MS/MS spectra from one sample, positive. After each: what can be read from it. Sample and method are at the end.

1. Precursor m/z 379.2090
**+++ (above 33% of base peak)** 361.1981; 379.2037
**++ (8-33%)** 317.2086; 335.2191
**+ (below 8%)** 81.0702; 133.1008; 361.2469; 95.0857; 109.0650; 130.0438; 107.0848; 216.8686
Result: Tentative composition C19H32NaO6+. Observed at 8.3 min.

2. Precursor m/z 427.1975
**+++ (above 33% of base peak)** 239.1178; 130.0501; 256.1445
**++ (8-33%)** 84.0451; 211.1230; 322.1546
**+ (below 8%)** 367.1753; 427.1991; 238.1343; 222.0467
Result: Tentative composition C22H27N4O5+. Estimated probability 0.75. Observed at 8.1 min.
Assigned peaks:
- 427.1991 C22H27N4O5+ (precursor)
- 256.1445 C15H18N3O+
- 239.1178 C15H15N2O+
- 211.1230 C14H15N2+
- 130.0501 C5H8NO3+
- 84.0451 C4H6NO+

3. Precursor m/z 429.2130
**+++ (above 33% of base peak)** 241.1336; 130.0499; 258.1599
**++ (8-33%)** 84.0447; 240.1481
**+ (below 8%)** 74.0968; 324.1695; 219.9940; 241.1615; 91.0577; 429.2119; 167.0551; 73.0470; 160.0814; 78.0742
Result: Low-mass fragments fit 130.0499 C5H8NO3+, 84.0447 C4H6NO+, 74.0968 C4H12N+. Observed at 8.0 min.

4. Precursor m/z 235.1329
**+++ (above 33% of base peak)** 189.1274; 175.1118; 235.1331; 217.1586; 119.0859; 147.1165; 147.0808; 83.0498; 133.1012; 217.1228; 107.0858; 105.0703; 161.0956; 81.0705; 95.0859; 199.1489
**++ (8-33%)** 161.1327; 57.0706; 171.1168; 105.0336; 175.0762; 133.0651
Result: Ion C14H19O3+, likely [M+H]+ of C14H18O3; structure open. Estimated probability 0.84. Observed at 8.6 min.
Assigned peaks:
- 235.1331 C14H19O3+ (precursor)
- 217.1228 C14H17O2+
- 189.1274 C13H17O+
- 175.1118 C12H15O+
- 175.0762 C11H11O2+
- 171.1168 C13H15+
- 161.1327 C12H17+
- 161.0956 C11H13O+
- 147.1165 C11H15+
- 147.0808 C10H11O+
- 133.1012 C10H13+
- 133.0651 C9H9O+
- 119.0859 C9H11+
- 107.0858 C8H11+
- 105.0703 C8H9+
- 105.0336 C7H5O+
- 95.0859 C7H11+
- 83.0498 C5H7O+
- 81.0705 C6H9+
- 57.0706 C4H9+

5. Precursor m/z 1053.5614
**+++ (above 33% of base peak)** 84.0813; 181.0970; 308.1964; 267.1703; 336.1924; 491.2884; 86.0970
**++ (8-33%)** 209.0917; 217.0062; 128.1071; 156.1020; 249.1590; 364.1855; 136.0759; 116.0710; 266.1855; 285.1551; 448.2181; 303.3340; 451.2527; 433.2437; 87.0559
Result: [M+H]+ of C51H76N10O14; a weak lead is Nostopeptolide 1052, CCC(C)C(NC(C)=O)C(=O)NC1COC(=O)C2CCCN2C(=O)C(Cc2ccc(O)cc2)NC(=O)C(CC(N)=O)NC(=O)CNC(=O)C(CC(C)C)NC(=O)CC(=O)C(CC(C)C)NC(=O)C2CC(C)CN2C1=O or something close to it. Estimated probability 0.50. Observed at 8.6 min.
Structure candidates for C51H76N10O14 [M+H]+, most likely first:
- 0.11 Nostopeptolide 1052, CCC(C)C(NC(C)=O)C(=O)NC1COC(=O)C2CCCN2C(=O)C(Cc2ccc(O)cc2)NC(=O)C(CC(N)=O)NC(=O)CNC(=O)C(CC(C)C)NC(=O)CC(=O)C(CC(C)C)NC(=O)C2CC(C)CN2C1=O
- 0.89 none of these
Assigned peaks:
- 448.2181 C20H34NO10+
- 364.1855 C14H22N9O3+
- 336.1924 C17H26N3O4+
- 308.1964 C14H24N6O2+•
- 285.1551 C11H25O8+
- 267.1703 C14H23N2O3+
- 266.1855 C12H22N6O+•
- 249.1590 C12H19N5O+•
- 209.0917 C10H13N2O3+
- 181.0970 C9H13N2O2+
- 156.1020 C8H14NO2+
- 136.0759 C8H10NO+
- 128.1071 C7H14NO+
- 116.0710 C5H10NO2+
- 87.0559 C3H7N2O+
- 86.0970 C5H12N+
- 84.0813 C5H10N+

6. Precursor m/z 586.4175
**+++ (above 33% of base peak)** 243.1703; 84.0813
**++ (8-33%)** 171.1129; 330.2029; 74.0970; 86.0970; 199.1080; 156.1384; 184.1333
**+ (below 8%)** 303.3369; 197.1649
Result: Low-mass fragments fit 171.1129 C8H15N2O2+, 156.1384 C9H18NO+, 86.0970 C5H12N+, 84.0813 C5H10N+, 74.0970 C4H12N+. Candidate ion formulas, none certain: C29H56N5O7+ 0.12. Observed at 7.9 min.

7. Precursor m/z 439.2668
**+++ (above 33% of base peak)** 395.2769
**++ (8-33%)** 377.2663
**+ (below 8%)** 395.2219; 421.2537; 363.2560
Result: Mass differences fit CO2 to 395.2769. Candidate ion formulas, none certain: C22H40NaO7+ 0.68. Top candidate: [M+Na]+ of C22H40O7. Under C22H40NaO7+: main product ions: 395.2769 C21H40NaO5+, 377.2663 C21H38NaO4+. Observed at 8.2 min.

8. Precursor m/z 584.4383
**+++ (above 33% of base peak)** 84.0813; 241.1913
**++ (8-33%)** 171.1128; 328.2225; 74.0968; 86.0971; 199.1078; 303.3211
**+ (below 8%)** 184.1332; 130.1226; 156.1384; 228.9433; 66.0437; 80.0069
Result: Low-mass fragments fit 171.1128 C8H15N2O2+, 156.1384 C9H18NO+, 130.1226 C7H16NO+, 86.0971 C5H12N+, 84.0813 C5H10N+, 74.0968 C4H12N+. Candidate ion formulas, none certain: C30H58N5O6+ 0.21. Observed at 8.6 min.

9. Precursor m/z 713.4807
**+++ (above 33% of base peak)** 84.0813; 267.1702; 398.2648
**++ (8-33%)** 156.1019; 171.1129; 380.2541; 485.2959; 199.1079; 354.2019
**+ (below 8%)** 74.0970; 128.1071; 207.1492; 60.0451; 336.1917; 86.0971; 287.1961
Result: Low-mass fragments fit 171.1129 C8H15N2O2+, 156.1019 C8H14NO2+, 128.1071 C7H14NO+, 84.0813 C5H10N+, 74.0970 C4H12N+. Candidate ion formulas, none certain: C35H65N6O9+ 0.17. Observed at 8.5 min.

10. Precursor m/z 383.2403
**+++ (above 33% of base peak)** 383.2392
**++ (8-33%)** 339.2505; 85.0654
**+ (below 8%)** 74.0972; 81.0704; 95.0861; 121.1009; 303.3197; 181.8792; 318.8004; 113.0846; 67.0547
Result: Mass differences fit CO2 to 339.2505. Low-mass fragments fit 95.0861 C7H11+, 85.0654 C5H9O+, 81.0704 C6H9+, 67.0547 C5H7+. Observed at 8.0 min.

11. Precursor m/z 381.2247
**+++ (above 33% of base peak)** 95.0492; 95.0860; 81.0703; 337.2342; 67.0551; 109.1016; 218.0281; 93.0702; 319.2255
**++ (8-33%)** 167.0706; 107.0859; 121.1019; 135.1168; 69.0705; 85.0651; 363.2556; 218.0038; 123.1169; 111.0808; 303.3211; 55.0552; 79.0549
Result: Low-mass fragments fit 167.0706 C9H11O3+, 135.1168 C10H15+, 123.1169 C9H15+, 121.1019 C9H13+, 111.0808 C7H11O+, 109.1016 C8H13+, 107.0859 C8H11+, 95.0860 C7H11+, 95.0492 C6H7O+, 93.0702 C7H9+, 85.0651 C5H9O+, 81.0703 C6H9+, 69.0705 C5H9+. Observed at 8.2 min.

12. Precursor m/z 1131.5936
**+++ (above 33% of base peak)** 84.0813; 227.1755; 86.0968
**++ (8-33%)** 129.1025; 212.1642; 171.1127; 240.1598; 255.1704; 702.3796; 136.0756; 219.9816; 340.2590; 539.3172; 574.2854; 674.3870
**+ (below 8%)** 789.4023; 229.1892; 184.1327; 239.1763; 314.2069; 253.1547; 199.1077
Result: Low-mass fragments fit 171.1127 C8H15N2O2+, 136.0756 C8H10NO+, 129.1025 C6H13N2O+, 86.0968 C5H12N+, 84.0813 C5H10N+. Observed at 8.8 min.

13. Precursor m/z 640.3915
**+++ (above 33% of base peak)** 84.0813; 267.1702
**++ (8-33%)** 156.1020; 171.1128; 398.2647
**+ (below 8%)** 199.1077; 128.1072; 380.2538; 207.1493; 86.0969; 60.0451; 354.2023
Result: Tentative composition C31H54N5O9+. Estimated probability 0.65. Observed at 8.5 min.
Assigned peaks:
- 267.1702 C14H23N2O3+
- 207.1493 C12H19N2O+
- 199.1077 C9H15N2O3+
- 171.1128 C8H15N2O2+
- 156.1020 C8H14NO2+
- 128.1072 C7H14NO+
- 86.0969 C5H12N+
- 84.0813 C5H10N+
- 60.0451 C2H6NO+

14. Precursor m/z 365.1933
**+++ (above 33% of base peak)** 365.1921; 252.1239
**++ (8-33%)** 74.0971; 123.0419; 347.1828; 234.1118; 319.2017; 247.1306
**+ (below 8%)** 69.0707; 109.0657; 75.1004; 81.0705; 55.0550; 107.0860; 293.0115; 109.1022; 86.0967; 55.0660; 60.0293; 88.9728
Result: Mass differences fit H2O to 347.1828. Low-mass fragments fit 107.0860 C8H11+, 86.0967 C5H12N+, 81.0705 C6H9+, 74.0971 C4H12N+. Observed at 8.3 min.

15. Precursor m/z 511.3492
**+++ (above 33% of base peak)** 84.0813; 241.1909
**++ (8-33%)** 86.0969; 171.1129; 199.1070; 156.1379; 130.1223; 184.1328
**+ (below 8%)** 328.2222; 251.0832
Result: Low-mass fragments fit 171.1129 C8H15N2O2+, 86.0969 C5H12N+, 84.0813 C5H10N+. Observed at 8.6 min.

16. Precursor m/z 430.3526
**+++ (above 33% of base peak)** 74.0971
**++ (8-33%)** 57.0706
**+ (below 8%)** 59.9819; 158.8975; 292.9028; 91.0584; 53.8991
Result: Tentative composition C24H48NO5+. Estimated probability 0.56. Observed at 8.1 min.
Assigned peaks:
- 74.0971 C4H12N+
- 57.0706 C4H9+

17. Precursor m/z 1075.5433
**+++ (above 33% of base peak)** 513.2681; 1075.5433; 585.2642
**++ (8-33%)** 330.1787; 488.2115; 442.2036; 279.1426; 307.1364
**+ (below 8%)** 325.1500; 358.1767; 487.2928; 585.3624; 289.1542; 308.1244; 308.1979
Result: Tentative composition C51H76N10NaO14+. Estimated probability 0.51. Observed at 8.6 min.
Structure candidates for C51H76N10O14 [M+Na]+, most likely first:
- 0.12 Nostopeptolide 1052, CCC(C)C(NC(C)=O)C(=O)NC1COC(=O)C2CCCN2C(=O)C(Cc2ccc(O)cc2)NC(=O)C(CC(N)=O)NC(=O)CNC(=O)C(CC(C)C)NC(=O)CC(=O)C(CC(C)C)NC(=O)C2CC(C)CN2C1=O
- 0.88 none of these

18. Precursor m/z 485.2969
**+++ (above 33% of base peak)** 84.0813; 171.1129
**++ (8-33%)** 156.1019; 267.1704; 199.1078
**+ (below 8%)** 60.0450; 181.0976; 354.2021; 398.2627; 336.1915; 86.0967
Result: Low-mass fragments fit 171.1129 C8H15N2O2+, 156.1019 C8H14NO2+, 84.0813 C5H10N+, 60.0450 C2H6NO+. Candidate ion formulas, none certain: C23H41N4O7+ 0.18. Observed at 8.5 min.

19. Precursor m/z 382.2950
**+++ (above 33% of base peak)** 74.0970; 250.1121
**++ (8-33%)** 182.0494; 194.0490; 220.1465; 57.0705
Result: Low-mass fragments fit 74.0970 C4H12N+, 57.0705 C4H9+. Observed at 8.4 min.

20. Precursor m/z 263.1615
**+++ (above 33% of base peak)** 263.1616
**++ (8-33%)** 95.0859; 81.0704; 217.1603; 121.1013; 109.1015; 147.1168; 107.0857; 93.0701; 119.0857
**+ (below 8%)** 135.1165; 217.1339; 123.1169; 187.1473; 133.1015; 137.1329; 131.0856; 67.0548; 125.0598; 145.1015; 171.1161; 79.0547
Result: Tentative composition C14H24NaO3+. This spectrum alone may not be enough to confirm it. Estimated probability 0.61. Observed at 8.2 min.
Assigned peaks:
- 263.1616 C14H24NaO3+ (precursor)
- 147.1168 C11H15+
- 145.1015 C11H13+
- 137.1329 C10H17+
- 135.1165 C10H15+
- 133.1015 C10H13+
- 131.0856 C10H11+
- 125.0598 C7H9O2+
- 123.1169 C9H15+
- 121.1013 C9H13+
- 119.0857 C9H11+
- 109.1015 C8H13+
- 107.0857 C8H11+
- 95.0859 C7H11+
- 93.0701 C7H9+
- 81.0704 C6H9+
- 79.0547 C6H7+
- 67.0548 C5H7+

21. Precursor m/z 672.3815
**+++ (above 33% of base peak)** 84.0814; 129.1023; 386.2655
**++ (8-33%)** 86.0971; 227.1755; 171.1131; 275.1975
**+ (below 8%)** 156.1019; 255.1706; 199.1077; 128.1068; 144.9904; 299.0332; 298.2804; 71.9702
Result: Low-mass fragments fit 171.1131 C8H15N2O2+, 156.1019 C8H14NO2+, 129.1023 C6H13N2O+, 128.1068 C7H14NO+, 84.0814 C5H10N+. Candidate ion formulas, none certain: C31H54N5O11+ 0.19. Observed at 8.4 min.

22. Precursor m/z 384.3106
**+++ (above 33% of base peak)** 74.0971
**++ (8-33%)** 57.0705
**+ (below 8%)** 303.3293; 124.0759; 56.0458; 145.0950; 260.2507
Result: Tentative composition C22H42NO4+. Estimated probability 0.73. Observed at 8.1 min.
Assigned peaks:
- 74.0971 C4H12N+
- 57.0705 C4H9+

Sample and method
Source: Nostoc punctiforme PCC 73102
MS platform: Q Exactive HF
Sample: extract: solid-phase extraction of supernatant; material: culture supernatant (SPE); method: C18 reverse phase, positive ESI, Q Exactive HF
Title: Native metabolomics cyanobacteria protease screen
